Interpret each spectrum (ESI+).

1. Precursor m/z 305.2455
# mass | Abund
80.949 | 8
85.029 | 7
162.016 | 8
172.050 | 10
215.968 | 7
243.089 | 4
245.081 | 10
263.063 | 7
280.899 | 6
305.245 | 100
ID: Ion formula C18H34NaO2+; adduct and structure open. Another ion of the same compound would help confirm this. RT 10.8 min.

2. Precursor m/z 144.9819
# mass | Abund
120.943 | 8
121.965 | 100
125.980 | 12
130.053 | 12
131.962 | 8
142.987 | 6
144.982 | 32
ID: Reads as inorganic or metal-containing ion. This scan alone may not settle the call. Estimated probability 0.62. RT 10.2 min.

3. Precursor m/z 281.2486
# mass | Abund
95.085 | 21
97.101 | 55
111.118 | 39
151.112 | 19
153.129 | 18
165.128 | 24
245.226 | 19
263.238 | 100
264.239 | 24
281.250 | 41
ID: Ion formula C18H33O2+; adduct and structure open. This scan alone may not settle the call. Estimated probability 0.98. RT 10.3 min.
Annotated peaks: 281.250: C18H33O2+ precursor; 263.238: C18H31O+; 245.226: C18H29+; 165.128: C11H17O+; 151.112: C10H15O+; 111.118: C8H15+; 97.101: C7H13+; 95.085: C7H11+

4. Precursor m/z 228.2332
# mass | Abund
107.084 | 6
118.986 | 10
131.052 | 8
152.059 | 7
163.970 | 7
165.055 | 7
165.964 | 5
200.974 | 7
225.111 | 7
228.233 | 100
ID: Tentative composition C14H30NO+. This scan alone may not settle the call. RT 10.2 min.

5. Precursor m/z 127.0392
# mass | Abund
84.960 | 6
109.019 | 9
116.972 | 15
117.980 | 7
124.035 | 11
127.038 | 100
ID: Tentative composition C6H7O3+. RT 9.9 min.

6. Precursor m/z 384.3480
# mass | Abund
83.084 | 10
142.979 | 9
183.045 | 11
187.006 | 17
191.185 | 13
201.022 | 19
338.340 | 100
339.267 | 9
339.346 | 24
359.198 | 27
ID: Ion formula C23H46NO3+; adduct and structure open. RT 10.8 min.

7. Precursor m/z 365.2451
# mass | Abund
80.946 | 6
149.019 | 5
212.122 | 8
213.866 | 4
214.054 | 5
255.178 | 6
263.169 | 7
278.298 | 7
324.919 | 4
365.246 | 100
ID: Ion formula C23H34NaO2+; adduct and structure open. Another ion of the same compound would help confirm this. RT 11.2 min.

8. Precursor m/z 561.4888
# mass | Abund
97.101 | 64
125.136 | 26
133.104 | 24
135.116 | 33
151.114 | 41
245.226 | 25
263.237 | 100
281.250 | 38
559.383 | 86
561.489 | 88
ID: Ion formula C36H65O4+; adduct and structure open. This scan alone may not settle the call. RT 10.2 min.

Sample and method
Organism or sample type: Mus musculus
Instrument: maXis
Preparation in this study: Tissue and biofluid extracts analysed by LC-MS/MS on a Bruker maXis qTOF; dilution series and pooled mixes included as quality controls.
Material: liver
Treatment: poly I:C, no Streptococcus
Data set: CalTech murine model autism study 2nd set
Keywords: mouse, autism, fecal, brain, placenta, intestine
